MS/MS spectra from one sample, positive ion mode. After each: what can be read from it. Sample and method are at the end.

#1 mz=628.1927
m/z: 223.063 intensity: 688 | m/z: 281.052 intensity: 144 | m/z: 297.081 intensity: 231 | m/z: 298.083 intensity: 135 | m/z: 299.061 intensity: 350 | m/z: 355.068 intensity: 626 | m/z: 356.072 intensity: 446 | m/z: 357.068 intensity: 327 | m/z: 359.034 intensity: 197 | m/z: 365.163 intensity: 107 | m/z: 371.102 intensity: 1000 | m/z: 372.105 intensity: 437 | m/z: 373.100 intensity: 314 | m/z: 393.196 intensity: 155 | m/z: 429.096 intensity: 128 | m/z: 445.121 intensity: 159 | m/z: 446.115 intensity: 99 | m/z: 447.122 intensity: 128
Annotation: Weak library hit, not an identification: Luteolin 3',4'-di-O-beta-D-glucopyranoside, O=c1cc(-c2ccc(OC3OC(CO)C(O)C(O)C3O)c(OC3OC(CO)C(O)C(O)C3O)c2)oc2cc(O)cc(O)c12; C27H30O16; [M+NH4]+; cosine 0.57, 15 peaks. Observed at 5.7 min.

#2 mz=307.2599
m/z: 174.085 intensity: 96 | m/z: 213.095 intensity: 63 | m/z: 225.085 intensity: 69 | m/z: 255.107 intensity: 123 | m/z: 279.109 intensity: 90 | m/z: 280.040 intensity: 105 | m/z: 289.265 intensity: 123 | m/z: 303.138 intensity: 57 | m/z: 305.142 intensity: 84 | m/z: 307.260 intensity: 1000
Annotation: The ion is C18H36NaO2+. This ion alone may not settle the call. Observed at 5.8 min.

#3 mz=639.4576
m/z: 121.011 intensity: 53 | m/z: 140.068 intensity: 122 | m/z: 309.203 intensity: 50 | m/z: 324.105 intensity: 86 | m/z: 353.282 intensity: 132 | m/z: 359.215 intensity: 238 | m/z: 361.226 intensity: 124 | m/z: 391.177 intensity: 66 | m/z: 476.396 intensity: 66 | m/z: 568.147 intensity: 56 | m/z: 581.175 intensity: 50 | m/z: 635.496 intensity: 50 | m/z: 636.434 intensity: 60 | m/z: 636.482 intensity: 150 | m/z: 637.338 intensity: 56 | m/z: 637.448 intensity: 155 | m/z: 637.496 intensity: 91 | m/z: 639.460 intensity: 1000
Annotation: Tentative composition C38H64NaO6+. This scan alone may not settle the call. Observed at 5.8 min.

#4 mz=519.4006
m/z: 239.161 intensity: 857 ann: C14H23O3+ | m/z: 240.164 intensity: 125 | m/z: 241.169 intensity: 26 | m/z: 257.165 intensity: 33 | m/z: 303.228 intensity: 218 ann: C20H31O2+ | m/z: 304.233 intensity: 39 | m/z: 517.388 intensity: 48 | m/z: 519.403 intensity: 1000 ann: C32H55O5+ precursor
Annotation: Tentative composition C32H55O5+. This scan alone may not settle the call. Observed at 5.8 min.

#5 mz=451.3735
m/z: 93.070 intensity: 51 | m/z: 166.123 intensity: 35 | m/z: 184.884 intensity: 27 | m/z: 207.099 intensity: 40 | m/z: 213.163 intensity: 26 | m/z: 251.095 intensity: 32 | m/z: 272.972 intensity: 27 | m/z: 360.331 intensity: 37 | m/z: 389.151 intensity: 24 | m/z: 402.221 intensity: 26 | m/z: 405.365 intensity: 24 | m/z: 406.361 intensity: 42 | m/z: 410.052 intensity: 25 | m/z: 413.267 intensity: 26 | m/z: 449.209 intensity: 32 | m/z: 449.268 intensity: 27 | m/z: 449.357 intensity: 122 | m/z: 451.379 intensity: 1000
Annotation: Neutral losses: CH2O2 to 405.365. By mass alone: 166.123 C10H16NO+. Observed at 5.8 min.

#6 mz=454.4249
m/z: 82.946 intensity: 63 | m/z: 85.103 intensity: 96 | m/z: 119.953 intensity: 61 | m/z: 122.100 intensity: 59 | m/z: 138.128 intensity: 93 ann: C9H16N+ | m/z: 139.129 intensity: 56 | m/z: 166.124 intensity: 319 | m/z: 184.132 intensity: 444 ann: C10H18NO2+ | m/z: 185.137 intensity: 71 | m/z: 268.299 intensity: 77 ann: C18H38N+ (C10H18O3 lost) | m/z: 270.316 intensity: 173 ann: C18H40N+ (C10H16O3 lost) | m/z: 408.419 intensity: 71 ann: C27H54NO+ (CH2O2 lost) | m/z: 413.265 intensity: 343 | m/z: 417.373 intensity: 77 | m/z: 436.417 intensity: 1000 ann: C28H54NO2+ (H2O lost) | m/z: 437.420 intensity: 163 | m/z: 438.418 intensity: 111 | m/z: 454.426 intensity: 373 ann: C28H56NO3+ precursor
Annotation: The ion is C28H56NO3+. This scan alone may not settle the call. Observed at 5.9 min.

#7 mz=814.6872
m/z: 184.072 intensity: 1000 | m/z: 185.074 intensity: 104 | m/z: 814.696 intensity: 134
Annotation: Likely the lipid SM 42:2;O2 (C47H93N2O6P, [M+H]+). What was isolated is the M+1 isotope of that ion. Observed at 5.9 min.

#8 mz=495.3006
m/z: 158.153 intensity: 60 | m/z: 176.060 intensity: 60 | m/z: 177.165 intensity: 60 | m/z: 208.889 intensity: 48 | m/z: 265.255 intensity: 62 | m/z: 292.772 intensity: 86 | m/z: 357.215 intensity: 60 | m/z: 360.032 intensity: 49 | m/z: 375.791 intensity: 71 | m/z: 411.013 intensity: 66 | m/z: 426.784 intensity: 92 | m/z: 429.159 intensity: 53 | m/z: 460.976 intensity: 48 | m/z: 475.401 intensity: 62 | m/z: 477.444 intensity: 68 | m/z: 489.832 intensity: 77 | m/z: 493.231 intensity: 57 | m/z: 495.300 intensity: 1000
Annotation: The ion is C29H45NaO3P+. This ion alone may not settle the call. Observed at 5.9 min.

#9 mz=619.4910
m/z: 225.988 intensity: 15 | m/z: 230.929 intensity: 18 | m/z: 245.935 intensity: 18 | m/z: 291.937 intensity: 22 | m/z: 337.233 intensity: 40 ann: C20H33O4+ | m/z: 339.249 intensity: 321 ann: C20H35O4+ | m/z: 340.255 intensity: 26 | m/z: 351.956 intensity: 20 | m/z: 393.967 intensity: 21 | m/z: 413.967 intensity: 22 | m/z: 415.970 intensity: 23 | m/z: 455.987 intensity: 25 | m/z: 475.990 intensity: 23 | m/z: 477.986 intensity: 34 | m/z: 540.003 intensity: 65 | m/z: 558.014 intensity: 34 | m/z: 617.473 intensity: 100 | m/z: 619.494 intensity: 1000 ann: C38H67O6+ precursor
Annotation: Tentative composition C38H67O6+. This scan alone may not settle the call. Observed at 6.0 min.
Structure candidates for C38H66O6 [M+H]+, most likely first: 9% (5-hexadecanoyloxy-4-oxopyran-2-yl)methyl hexadecanoate, CCCCCCCCCCCCCCCC(=O)OCc1cc(=O)c(OC(=O)CCCCCCCCCCCCCCC)co1; 3% CCCCCCCCCCCCCCCOC(=O)c1coc(COC(=O)CCCCCCCCCCCCCCC)cc1=O; 88% none of these

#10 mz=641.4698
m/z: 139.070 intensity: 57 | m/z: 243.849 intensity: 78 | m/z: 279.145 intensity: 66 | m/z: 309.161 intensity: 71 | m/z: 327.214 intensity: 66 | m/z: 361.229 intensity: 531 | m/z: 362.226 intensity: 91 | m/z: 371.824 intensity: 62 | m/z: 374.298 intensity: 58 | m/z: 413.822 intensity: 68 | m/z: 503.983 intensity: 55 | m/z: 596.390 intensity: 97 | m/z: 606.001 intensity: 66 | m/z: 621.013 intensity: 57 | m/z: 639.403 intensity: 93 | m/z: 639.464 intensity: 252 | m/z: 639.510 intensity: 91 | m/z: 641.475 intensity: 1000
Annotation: Tentative composition C40H65O6+. This scan alone may not settle the call. Observed at 6.0 min.

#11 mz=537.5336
m/z: 80.948 intensity: 34 | m/z: 177.930 intensity: 31 | m/z: 181.086 intensity: 30 | m/z: 211.123 intensity: 33 | m/z: 253.262 intensity: 34 | m/z: 281.294 intensity: 416 ann: C18H37N2+ | m/z: 282.278 intensity: 1000 ann: C18H36NO+ | m/z: 283.282 intensity: 37 | m/z: 284.284 intensity: 35 | m/z: 299.305 intensity: 282 ann: C18H39N2O+ | m/z: 300.304 intensity: 145 | m/z: 302.872 intensity: 35 | m/z: 310.308 intensity: 66 ann: C20H40NO+ | m/z: 346.781 intensity: 30 | m/z: 535.428 intensity: 37 | m/z: 537.534 intensity: 651 ann: C34H69N2O2+ precursor
Annotation: Tentatively N-[2-(hexadecanoylamino)ethyl]hexadecanamide, CCCCCCCCCCCCCCCC(=O)NCCNC(=O)CCCCCCCCCCCCCCC or a related isomer (C34H68N2O2, [M+H]+). Observed at 6.0 min.
Structure candidates for C34H68N2O2 [M+H]+, most likely first: 64% N-[2-(hexadecanoylamino)ethyl]hexadecanamide, CCCCCCCCCCCCCCCC(=O)NCCNC(=O)CCCCCCCCCCCCCCC; 36% none of these

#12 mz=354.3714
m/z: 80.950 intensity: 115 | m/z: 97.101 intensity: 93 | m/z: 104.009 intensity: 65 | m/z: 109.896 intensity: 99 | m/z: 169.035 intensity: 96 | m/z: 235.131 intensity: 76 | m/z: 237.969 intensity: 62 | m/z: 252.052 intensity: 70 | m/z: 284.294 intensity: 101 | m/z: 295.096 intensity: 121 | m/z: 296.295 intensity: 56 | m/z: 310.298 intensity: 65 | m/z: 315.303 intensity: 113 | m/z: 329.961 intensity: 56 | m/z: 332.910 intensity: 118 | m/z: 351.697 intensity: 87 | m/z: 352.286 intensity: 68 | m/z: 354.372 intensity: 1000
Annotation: Tentative composition C23H48NO+. This scan alone may not settle the call. Observed at 6.2 min.

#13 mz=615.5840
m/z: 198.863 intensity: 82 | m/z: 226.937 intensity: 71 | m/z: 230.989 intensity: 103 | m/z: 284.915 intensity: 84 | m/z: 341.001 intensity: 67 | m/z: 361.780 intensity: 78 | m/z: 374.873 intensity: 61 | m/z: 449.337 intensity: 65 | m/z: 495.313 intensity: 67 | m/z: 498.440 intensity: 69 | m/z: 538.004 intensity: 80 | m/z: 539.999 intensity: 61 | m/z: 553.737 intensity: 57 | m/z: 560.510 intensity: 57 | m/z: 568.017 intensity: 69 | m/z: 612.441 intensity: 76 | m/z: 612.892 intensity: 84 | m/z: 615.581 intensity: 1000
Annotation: Tentative composition C38H76N2NaO2+. This ion alone may not settle the call. Observed at 6.2 min.

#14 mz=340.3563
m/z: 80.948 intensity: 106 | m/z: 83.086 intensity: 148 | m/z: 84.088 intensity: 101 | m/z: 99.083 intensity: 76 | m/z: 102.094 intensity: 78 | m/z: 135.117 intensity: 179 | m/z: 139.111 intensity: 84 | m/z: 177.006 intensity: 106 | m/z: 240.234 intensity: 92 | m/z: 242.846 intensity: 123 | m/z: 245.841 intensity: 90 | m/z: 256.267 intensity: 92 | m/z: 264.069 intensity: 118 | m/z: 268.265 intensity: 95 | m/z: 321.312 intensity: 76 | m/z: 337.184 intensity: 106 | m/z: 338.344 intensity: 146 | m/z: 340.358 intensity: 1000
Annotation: Tentative composition C22H46NO+. This scan alone may not settle the call. Observed at 6.3 min.

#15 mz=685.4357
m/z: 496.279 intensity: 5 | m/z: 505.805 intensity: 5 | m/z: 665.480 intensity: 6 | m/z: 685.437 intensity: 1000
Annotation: The ion is C42H63NaO4P+. This ion alone may not settle the call. Observed at 6.4 min.

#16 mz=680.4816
m/z: 221.163 intensity: 96 | m/z: 255.019 intensity: 94 ann: C14H8O3P+ | m/z: 259.971 intensity: 91 | m/z: 275.840 intensity: 99 | m/z: 344.756 intensity: 133 | m/z: 383.137 intensity: 91 ann: C22H24O4P+ | m/z: 383.320 intensity: 91 | m/z: 384.737 intensity: 107 | m/z: 394.935 intensity: 104 | m/z: 482.094 intensity: 107 | m/z: 495.269 intensity: 151 | m/z: 543.302 intensity: 91 | m/z: 550.848 intensity: 89 | m/z: 551.332 intensity: 404 ann: C34H48O4P+ (C8H19N lost) | m/z: 607.381 intensity: 159 | m/z: 635.293 intensity: 146 | m/z: 663.451 intensity: 1000 ann: C42H64O4P+ (NH3 lost) | m/z: 664.454 intensity: 133
Annotation: [M+NH4]+ of C42H63O4P, probably Tris(2,4-di-tert-butylphenyl)phosphate, CC(C)(C)c1ccc(OP(=O)(Oc2ccc(C(C)(C)C)cc2C(C)(C)C)Oc2ccc(C(C)(C)C)cc2C(C)(C)C)c(C(C)(C)C)c1. This scan alone may not settle the call. Observed at 6.4 min.
Structure candidates for C42H63O4P [M+NH4]+, most likely first: 75% Tris(2,4-di-tert-butylphenyl)phosphate, CC(C)(C)c1ccc(OP(=O)(Oc2ccc(C(C)(C)C)cc2C(C)(C)C)Oc2ccc(C(C)(C)C)cc2C(C)(C)C)c(C(C)(C)C)c1; 25% none of these

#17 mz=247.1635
m/z: 80.949 intensity: 106 | m/z: 124.087 intensity: 1000 ann: C6H10N3+ (C6H9N3 lost) | m/z: 125.089 intensity: 105 | m/z: 148.085 intensity: 81 ann: C8H10N3+ (C4H9N3 lost) | m/z: 164.081 intensity: 38 | m/z: 165.112 intensity: 155 ann: C8H13N4+ (C4H6N2 lost) | m/z: 168.923 intensity: 30 | m/z: 181.991 intensity: 56 | m/z: 189.111 intensity: 60 ann: C10H13N4+ (C2H6N2 lost) | m/z: 206.139 intensity: 121 ann: C10H16N5+ (C2H3N lost)
Annotation: Tentative composition C12H19N6+. This scan alone may not settle the call. Observed at 6.5 min.

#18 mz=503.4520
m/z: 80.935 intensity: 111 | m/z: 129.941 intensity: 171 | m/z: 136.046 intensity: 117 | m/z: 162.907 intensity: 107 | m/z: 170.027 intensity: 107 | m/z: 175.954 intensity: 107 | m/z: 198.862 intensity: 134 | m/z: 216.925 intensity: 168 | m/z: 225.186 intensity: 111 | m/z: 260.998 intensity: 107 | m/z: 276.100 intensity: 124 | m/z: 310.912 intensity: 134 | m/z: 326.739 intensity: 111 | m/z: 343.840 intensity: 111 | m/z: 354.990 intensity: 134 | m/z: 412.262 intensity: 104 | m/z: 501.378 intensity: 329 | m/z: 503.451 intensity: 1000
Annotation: The ion is C30H60N2NaO2+. This ion alone may not settle the call. Much of the strong signal is not assigned to this ion. Observed at 6.5 min.

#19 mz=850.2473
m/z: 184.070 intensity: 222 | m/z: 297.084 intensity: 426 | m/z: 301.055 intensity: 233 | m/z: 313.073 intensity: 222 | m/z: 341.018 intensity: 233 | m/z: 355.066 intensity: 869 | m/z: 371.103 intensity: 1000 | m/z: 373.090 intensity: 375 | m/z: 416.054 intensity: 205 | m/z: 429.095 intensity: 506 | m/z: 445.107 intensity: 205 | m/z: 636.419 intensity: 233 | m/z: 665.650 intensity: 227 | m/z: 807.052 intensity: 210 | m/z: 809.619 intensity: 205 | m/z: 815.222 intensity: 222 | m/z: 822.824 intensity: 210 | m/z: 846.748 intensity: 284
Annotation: Likely siloxane background ion. This scan alone may not settle the call. Observed at 6.8 min.

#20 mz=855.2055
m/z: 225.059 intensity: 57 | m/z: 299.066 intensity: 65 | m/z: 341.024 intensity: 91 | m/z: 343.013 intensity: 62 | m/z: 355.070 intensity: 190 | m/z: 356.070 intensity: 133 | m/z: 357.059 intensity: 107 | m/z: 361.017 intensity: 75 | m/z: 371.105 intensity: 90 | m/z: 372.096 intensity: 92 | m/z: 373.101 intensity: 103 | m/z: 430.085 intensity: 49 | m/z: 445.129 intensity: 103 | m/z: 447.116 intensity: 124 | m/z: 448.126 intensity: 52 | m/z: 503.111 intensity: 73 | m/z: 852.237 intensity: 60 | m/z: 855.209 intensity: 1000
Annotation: Likely siloxane background ion. This scan alone may not settle the call. Observed at 6.8 min.

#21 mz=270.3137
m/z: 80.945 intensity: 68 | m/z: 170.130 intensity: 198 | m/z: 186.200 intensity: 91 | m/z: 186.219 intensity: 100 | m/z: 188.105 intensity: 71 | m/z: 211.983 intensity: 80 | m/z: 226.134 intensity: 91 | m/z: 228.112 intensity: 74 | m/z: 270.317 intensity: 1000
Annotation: The ion is C18H40N+. This scan alone may not settle the call. Observed at 6.9 min.

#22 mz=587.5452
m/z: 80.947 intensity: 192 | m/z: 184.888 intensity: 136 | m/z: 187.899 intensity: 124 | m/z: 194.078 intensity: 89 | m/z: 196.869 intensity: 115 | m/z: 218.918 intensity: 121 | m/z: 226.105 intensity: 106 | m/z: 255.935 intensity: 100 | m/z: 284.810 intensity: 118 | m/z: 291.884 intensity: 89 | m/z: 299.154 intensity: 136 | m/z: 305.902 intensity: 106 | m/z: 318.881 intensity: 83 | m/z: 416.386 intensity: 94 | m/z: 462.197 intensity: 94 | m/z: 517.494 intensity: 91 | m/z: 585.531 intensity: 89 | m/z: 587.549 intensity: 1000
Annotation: Tentative composition C36H72N2NaO2+. This ion alone may not settle the call. Observed at 7.0 min.

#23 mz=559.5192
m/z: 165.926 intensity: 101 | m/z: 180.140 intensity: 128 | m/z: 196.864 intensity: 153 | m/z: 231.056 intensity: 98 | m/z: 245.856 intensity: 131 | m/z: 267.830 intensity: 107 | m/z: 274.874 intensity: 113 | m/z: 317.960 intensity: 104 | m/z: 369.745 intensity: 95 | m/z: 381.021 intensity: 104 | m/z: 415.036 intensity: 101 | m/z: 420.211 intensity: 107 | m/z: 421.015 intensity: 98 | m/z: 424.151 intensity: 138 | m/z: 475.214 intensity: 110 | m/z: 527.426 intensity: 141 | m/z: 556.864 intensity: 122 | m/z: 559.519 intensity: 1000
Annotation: The ion is C34H68N2NaO2+. This ion alone may not settle the call. Much of the strong signal is not assigned to this ion. Observed at 7.0 min.

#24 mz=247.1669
m/z: 80.948 intensity: 107 | m/z: 83.061 intensity: 34 | m/z: 107.965 intensity: 37 | m/z: 124.060 intensity: 34 | m/z: 124.086 intensity: 1000 ann: C6H10N3+ (C6H9N3 lost) | m/z: 125.088 intensity: 276 | m/z: 126.136 intensity: 33 | m/z: 148.082 intensity: 33 | m/z: 163.967 intensity: 32 | m/z: 165.113 intensity: 32 | m/z: 207.145 intensity: 38
Annotation: The ion is C12H19N6+. This scan alone may not settle the call. Observed at 7.0 min.

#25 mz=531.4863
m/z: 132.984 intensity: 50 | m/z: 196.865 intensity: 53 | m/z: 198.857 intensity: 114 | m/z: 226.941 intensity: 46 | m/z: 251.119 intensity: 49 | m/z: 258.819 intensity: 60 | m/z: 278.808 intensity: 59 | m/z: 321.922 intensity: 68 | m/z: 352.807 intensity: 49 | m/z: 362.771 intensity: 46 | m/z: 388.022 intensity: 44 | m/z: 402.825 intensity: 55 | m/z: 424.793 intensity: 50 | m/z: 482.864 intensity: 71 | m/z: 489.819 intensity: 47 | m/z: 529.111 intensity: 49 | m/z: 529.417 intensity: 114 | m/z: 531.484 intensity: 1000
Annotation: The ion is C32H64N2NaO2+. This ion alone may not settle the call. Observed at 7.1 min.

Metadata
Organism: Homo sapiens
Mass spectrometer: maXis
Data set: DrugMetabolism
Keywords: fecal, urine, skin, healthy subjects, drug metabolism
